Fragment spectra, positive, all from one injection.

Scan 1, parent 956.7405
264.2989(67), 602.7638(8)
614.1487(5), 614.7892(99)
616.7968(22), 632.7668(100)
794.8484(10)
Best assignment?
Composition C54H102NO12+; not identified further. A better scan would help confirm this. Much of the strong signal is not assigned to this ion. RT 62.5 min.

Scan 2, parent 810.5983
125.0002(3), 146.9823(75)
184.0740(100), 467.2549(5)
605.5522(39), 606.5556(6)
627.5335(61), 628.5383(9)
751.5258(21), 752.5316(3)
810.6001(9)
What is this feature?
Composition C44H86NNaO8P+; not identified further. A better scan would help confirm this. RT 62.6 min.
Fragment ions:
  810.6001 = C44H86NNaO8P+ (precursor)
  751.5258 = C41H77NaO8P+ (C3H9N lost)
  605.5522 = C39H73O4+
  467.2549 = C23H41NaO6P+
  146.9823 = C2H5NaO4P+

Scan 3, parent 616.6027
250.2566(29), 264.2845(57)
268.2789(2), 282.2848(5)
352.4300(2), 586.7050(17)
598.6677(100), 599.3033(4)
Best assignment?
Composition C41H78NO2+; not identified further. A better scan would help confirm this. Much of the strong signal is not assigned to this ion. RT 62.8 min.

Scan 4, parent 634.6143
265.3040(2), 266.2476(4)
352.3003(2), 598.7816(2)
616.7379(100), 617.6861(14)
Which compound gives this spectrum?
Likely inorganic or metal-containing ion. RT 62.8 min.

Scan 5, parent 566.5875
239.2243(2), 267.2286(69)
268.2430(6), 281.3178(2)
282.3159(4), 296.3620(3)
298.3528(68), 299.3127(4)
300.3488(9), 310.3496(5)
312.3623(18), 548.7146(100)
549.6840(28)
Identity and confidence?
Composition C37H76NO2+; not identified further. A better scan would help confirm this. Much of the strong signal is not assigned to this ion. RT 62.9 min.

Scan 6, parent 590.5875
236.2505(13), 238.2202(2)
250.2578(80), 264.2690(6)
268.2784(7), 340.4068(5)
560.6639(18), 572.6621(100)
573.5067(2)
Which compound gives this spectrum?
Tentative composition C39H76NO2+. A better scan would help confirm this. Much of the strong signal is not assigned to this ion. RT 63.0 min.

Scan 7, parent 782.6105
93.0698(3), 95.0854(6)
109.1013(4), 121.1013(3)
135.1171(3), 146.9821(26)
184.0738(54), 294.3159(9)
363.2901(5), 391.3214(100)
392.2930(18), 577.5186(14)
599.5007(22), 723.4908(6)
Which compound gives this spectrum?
Tentative composition C45H85NO7P+. RT 63.0 min.
Fragment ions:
  577.5186 = C37H69O4+
  392.2930 = C20H43NO4P+
  391.3214 = C25H43O3+
  363.2901 = C23H39O3+
  294.3159 = C20H40N+
  184.0738 = C5H15NO4P+
  95.0854 = C7H11+

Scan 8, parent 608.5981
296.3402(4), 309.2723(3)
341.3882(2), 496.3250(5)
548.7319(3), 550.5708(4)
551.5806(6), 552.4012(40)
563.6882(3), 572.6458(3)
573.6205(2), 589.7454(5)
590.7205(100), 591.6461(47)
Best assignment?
Tentative composition C39H78NO3+. This ion alone may not settle the call. Much of the strong signal is not assigned to this ion. RT 63.0 min.

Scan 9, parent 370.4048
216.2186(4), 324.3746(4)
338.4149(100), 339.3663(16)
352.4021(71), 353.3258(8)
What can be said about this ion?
Composition C24H52NO+; not identified further. A better scan would help confirm this. Much of the strong signal is not assigned to this ion. RT 63.1 min.

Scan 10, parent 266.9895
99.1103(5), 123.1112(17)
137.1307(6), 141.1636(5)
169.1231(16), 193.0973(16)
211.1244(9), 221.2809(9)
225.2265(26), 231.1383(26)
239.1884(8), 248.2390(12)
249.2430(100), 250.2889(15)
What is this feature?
Likely inorganic or metal-containing ion. A better scan would help confirm this. RT 63.1 min.

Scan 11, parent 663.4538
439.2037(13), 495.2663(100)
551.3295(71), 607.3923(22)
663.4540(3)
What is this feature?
Likely Tris(2,4-di-tert-butylphenyl)phosphate, CC(C)(C)c1ccc(OP(=O)(Oc2ccc(C(C)(C)C)cc2C(C)(C)C)Oc2ccc(C(C)(C)C)cc2C(C)(C)C)c(C(C)(C)C)c1 (C42H63O4P, [M+H]+). Likely class: Organic phosphoric acids and derivatives. RT 63.1 min.
Fragment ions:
  663.4540 = C42H64O4P+ (precursor)
  607.3923 = C38H56O4P+ (C4H8 lost)
  551.3295 = C34H48O4P+
  495.2663 = C30H40O4P+
  439.2037 = C26H32O4P+
Ranked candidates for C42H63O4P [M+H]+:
  Tris(2,4-di-tert-butylphenyl)phosphate, CC(C)(C)c1ccc(OP(=O)(Oc2ccc(C(C)(C)C)cc2C(C)(C)C)Oc2ccc(C(C)(C)C)cc2C(C)(C)C)c(C(C)(C)C)c1 (80%)
  tris(3,5-ditert-butylphenyl) phosphate, CC(C)(C)c1cc(OP(=O)(Oc2cc(C(C)(C)C)cc(C(C)(C)C)c2)Oc2cc(C(C)(C)C)cc(C(C)(C)C)c2)cc(C(C)(C)C)c1 (4%)
  none of these (16%)

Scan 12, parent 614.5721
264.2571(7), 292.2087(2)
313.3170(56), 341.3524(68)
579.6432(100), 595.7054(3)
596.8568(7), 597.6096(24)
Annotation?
Tentative composition C37H76NO5+. A better scan would help confirm this. Much of the strong signal is not assigned to this ion. RT 63.3 min.

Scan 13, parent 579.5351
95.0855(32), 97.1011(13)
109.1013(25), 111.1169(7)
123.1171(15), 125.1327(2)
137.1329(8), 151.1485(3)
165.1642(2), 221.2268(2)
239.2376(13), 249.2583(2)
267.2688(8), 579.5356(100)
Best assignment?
Tentative composition C37H71O4+. RT 63.3 min.
Fragment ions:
  579.5356 = C37H71O4+ (precursor)
  267.2688 = C18H35O+
  249.2583 = C18H33+
  239.2376 = C16H31O+
  221.2268 = C16H29+
  165.1642 = C12H21+
  151.1485 = C11H19+
  137.1329 = C10H17+
  125.1327 = C9H17+
  123.1171 = C9H15+
  111.1169 = C8H15+
  109.1013 = C8H13+
  97.1011 = C7H13+
  95.0855 = C7H11+

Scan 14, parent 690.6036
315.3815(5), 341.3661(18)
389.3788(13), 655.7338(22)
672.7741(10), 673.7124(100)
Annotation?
Tentative composition C43H80NO5+. Much of the strong signal is not assigned to this ion. RT 63.4 min.

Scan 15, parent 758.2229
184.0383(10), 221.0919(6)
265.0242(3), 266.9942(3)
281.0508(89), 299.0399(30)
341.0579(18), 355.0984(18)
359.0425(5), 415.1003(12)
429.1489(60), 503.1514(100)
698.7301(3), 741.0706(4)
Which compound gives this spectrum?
Likely siloxane background ion. A better scan would help confirm this. RT 63.4 min.

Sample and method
Source: Homo sapiens
Acquired on: LTQ Orbitrap Velos
Method: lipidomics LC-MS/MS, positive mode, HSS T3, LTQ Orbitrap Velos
Material: primary lung fibroblasts
Time: 12 h
Treatment: mock infection (no virus)
Study: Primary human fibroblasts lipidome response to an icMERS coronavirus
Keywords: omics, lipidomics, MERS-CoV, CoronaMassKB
